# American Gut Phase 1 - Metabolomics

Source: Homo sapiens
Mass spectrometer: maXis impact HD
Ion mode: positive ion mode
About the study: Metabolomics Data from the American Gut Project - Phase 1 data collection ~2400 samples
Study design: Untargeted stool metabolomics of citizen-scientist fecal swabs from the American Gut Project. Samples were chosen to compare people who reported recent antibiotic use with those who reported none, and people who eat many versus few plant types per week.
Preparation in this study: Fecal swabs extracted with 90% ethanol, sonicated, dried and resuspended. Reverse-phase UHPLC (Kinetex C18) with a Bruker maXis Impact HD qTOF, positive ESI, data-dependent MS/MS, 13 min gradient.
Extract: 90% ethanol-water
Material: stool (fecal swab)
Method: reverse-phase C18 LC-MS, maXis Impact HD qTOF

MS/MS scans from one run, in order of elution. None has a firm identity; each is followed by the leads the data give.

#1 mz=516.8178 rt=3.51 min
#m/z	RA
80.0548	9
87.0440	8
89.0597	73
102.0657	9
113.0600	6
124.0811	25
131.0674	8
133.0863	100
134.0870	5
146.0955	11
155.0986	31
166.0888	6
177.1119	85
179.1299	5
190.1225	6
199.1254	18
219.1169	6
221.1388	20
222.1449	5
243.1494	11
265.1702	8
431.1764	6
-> Small ions: 146.0955 C10H12N+, 133.0863 C6H13O3+, 113.0600 C6H9O2+, 102.0657 C3H8N3O+, 89.0597 C4H9O2+, 87.0440 C4H7O2+.

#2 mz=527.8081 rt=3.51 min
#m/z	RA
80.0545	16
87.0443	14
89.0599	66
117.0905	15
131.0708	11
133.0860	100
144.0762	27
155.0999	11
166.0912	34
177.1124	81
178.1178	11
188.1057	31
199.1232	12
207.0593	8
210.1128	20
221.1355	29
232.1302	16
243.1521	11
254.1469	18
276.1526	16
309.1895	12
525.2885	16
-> Small ions: 144.0762 C5H10N3O2+, 133.0860 C6H13O3+, 131.0708 C6H11O3+, 89.0599 C4H9O2+, 87.0443 C4H7O2+.

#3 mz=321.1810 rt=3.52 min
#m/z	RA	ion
82.9879	8
83.0843	13
108.0813	42	C7H10N+
126.0886	37
134.0954	17	C9H12N+ loss of C8H13NO4
136.0763	30	C8H10NO+ loss of C9H15NO3
150.0915	71	C9H12NO+ loss of C8H13NO3
167.0882	13
168.1012	100	C9H14NO2+ loss of C8H11NO2
178.0854	60	C10H12NO2+ loss of C7H13NO2
179.0878	15
194.0781	8
196.0955	81	C10H14NO3+ loss of C7H11NO
228.0349	8
261.1614	19
275.1763	25	C16H23N2O2+ loss of CH2O2
293.1831	43
294.1845	10
303.1736	97
304.1348	8
305.1780	10
321.1809	96	C17H25N2O4+ precursor
-> Likely formula C17H24N2O4 ([M+H]+, ion C17H25N2O4+). (p = 0.88)

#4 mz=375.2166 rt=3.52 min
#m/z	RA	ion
131.0839	13
149.0890	10
169.1041	10
191.1076	10
208.0916	11
209.1331	14	C16H17+ loss of C6H14O5
237.1633	9	C18H21+ loss of C4H10O5
253.1591	14	C18H21O+ loss of C4H10O4
266.1633	10
269.1990	13
275.1888	9
287.2001	13	C19H27O2+ loss of C3H4O3
293.1911	21	C21H25O+ loss of CH6O4
311.2025	54
312.2035	17
329.2096	100	C21H29O3+ loss of CH2O2
339.1948	11	C22H27O3+ loss of 2 H2O
357.1053	9
357.2067	52	C22H29O4+ loss of H2O
358.2085	10
359.2172	11
375.2216	38
-> Likely formula C22H30O5 ([M+H]+, ion C22H31O5+). (p = 0.82)

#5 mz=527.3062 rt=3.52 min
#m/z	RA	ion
89.0598	100	C4H9O2+
124.0861	12
133.0863	75	C6H13O3+
144.0751	20
155.0967	10
166.0927	39
175.0975	10
177.1114	36	C8H17O4+
178.1162	9
188.1050	38
190.1217	8
210.1161	19
219.1176	9	C17H15+
221.1408	31
222.1436	8
232.1314	11
254.1403	9
265.1689	11
496.2910	8
524.8303	13
525.2889	15
527.3054	15	C24H47O12+ precursor
-> Ion formula probably C24H47O12+. This scan alone may not settle the call. (p = 0.81)

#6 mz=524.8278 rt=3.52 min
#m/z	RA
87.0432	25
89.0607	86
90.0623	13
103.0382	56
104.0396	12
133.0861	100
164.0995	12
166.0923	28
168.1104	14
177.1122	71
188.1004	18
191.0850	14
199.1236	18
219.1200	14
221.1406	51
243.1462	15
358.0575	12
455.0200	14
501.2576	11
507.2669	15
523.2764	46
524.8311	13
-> Small ions: 133.0861 C6H13O3+, 103.0382 C4H7O3+, 87.0432 C4H7O2+.

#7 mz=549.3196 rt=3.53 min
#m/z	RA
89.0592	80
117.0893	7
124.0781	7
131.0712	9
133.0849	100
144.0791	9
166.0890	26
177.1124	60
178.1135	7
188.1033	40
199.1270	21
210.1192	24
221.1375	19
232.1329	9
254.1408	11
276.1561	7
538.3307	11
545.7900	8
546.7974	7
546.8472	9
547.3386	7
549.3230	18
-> Small ions: 89.0592 C4H9O2+. Formula candidates: C26H49N2O8S+ (73% of fragment height).

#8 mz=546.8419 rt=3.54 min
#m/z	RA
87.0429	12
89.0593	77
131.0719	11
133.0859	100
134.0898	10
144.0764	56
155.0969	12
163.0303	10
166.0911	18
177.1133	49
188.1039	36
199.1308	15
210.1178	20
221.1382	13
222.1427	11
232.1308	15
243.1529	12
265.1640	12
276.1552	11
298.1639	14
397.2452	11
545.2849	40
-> Small ions: 133.0859 C6H13O3+, 89.0593 C4H9O2+.

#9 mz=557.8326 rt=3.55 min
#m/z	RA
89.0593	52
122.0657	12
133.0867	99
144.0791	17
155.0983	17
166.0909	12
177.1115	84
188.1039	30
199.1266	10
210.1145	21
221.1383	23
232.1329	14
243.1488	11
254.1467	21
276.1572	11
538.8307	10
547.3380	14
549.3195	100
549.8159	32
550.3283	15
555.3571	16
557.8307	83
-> Small ions: 133.0867 C6H13O3+, 89.0593 C4H9O2+.

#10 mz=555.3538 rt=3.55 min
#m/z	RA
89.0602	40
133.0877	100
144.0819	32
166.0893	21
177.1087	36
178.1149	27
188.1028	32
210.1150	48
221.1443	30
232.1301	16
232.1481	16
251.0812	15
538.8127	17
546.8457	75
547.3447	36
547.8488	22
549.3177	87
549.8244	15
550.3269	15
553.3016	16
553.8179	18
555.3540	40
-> Ion formula probably C30H51O9+. This scan alone may not settle the call. Much of the strong signal is not assigned to this ion.

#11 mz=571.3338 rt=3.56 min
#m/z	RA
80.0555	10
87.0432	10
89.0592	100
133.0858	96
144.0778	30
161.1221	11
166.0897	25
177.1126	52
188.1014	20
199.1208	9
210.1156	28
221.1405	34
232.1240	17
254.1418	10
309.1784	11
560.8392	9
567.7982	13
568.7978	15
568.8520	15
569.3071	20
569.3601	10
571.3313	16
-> Small ions: 89.0592 C4H9O2+, 87.0432 C4H7O2+.

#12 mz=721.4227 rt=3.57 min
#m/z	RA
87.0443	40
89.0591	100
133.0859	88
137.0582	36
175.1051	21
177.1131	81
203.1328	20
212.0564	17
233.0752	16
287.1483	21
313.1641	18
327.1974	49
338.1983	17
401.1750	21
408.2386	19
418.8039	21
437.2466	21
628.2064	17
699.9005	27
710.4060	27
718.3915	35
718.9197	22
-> Small ions: 133.0859 C6H13O3+, 89.0591 C4H9O2+, 87.0443 C4H7O2+.

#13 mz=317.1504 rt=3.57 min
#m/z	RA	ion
108.0844	9
146.9317	10
184.1161	8
200.0958	12
201.1029	12	C12H13N2O+ loss of C5H8O3
202.1225	12	C13H16NO+ loss of C4H5NO3
202.1416	8
212.8380	8
214.1077	26	C10H16NO4+ loss of C7H5N
216.1262	11	C13H16N2O+•
227.1310	14	C15H17NO+•
229.1341	100	C14H17N2O+ loss of C3H4O3
255.1470	12
257.1277	49	C15H17N2O2+ loss of C2H4O2
258.1279	8
271.1407	39
289.1565	77
290.1526	12
291.1555	8
299.1392	57	C17H19N2O3+ loss of H2O
300.1437	12
317.1494	63	C17H21N2O4+ precursor
-> Likely formula C17H20N2O4 ([M+H]+, ion C17H21N2O4+). (p = 0.82)

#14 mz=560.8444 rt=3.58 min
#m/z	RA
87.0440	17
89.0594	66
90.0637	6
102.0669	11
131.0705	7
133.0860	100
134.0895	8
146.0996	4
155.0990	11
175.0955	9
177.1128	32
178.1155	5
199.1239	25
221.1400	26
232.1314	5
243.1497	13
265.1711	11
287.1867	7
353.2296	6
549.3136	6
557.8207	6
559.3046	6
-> Small ions: 133.0860 C6H13O3+, 131.0705 C6H11O3+, 89.0594 C4H9O2+, 87.0440 C4H7O2+.

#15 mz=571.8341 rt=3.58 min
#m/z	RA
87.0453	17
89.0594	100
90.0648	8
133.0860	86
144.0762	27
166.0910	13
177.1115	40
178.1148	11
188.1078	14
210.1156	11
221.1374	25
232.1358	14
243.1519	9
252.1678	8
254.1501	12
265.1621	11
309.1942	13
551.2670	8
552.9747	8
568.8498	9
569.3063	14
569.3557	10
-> Small ions: 144.0762 C5H10N3O2+, 133.0860 C6H13O3+, 89.0594 C4H9O2+.

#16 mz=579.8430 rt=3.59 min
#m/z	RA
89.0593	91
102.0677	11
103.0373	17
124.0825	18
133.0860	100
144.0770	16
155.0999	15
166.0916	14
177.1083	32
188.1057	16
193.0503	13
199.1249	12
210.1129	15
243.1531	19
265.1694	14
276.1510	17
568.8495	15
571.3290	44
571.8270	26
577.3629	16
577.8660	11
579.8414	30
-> Small ions: 133.0860 C6H13O3+, 89.0593 C4H9O2+.

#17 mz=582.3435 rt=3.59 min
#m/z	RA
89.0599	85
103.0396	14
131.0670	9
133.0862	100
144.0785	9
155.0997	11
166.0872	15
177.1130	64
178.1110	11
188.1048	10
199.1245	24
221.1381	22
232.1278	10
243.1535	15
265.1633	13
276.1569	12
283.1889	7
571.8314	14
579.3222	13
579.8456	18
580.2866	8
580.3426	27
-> Small ions: 133.0862 C6H13O3+, 103.0396 C4H7O3+, 89.0599 C4H9O2+.

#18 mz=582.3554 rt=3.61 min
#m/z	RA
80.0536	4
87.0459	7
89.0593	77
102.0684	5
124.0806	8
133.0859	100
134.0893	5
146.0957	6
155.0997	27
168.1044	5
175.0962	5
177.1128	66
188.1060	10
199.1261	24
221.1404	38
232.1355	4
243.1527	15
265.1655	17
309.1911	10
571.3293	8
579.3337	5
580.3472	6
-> Small ions: 146.0957 C10H12N+, 133.0859 C6H13O3+, 89.0593 C4H9O2+.

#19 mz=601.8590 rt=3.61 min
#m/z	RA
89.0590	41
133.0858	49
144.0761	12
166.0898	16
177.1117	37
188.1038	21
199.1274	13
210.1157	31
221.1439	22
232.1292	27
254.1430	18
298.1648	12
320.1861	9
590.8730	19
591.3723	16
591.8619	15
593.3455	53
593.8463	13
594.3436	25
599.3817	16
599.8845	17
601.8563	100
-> Small ions: 144.0761 C5H10N3O2+, 89.0590 C4H9O2+.

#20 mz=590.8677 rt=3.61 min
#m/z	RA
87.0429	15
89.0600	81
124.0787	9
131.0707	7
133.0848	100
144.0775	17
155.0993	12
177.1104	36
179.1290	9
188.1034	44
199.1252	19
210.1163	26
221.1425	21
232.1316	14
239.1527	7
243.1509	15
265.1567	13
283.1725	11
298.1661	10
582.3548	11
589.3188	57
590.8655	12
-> Small ions: 131.0707 C6H11O3+, 89.0600 C4H9O2+, 87.0429 C4H7O2+.

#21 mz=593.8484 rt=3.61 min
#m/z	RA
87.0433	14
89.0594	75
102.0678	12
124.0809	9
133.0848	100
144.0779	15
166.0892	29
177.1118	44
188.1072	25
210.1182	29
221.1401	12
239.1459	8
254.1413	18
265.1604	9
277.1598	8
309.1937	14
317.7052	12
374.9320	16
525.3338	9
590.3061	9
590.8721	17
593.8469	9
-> Small ions: 89.0594 C4H9O2+, 87.0433 C4H7O2+.

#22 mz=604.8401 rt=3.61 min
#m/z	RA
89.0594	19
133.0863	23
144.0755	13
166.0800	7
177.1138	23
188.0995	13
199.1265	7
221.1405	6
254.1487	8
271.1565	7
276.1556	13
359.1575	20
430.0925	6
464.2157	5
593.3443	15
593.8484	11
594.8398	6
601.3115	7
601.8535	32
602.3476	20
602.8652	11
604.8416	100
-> Small ions: 144.0755 C5H10N3O2+, 133.0863 C6H13O3+, 89.0594 C4H9O2+.
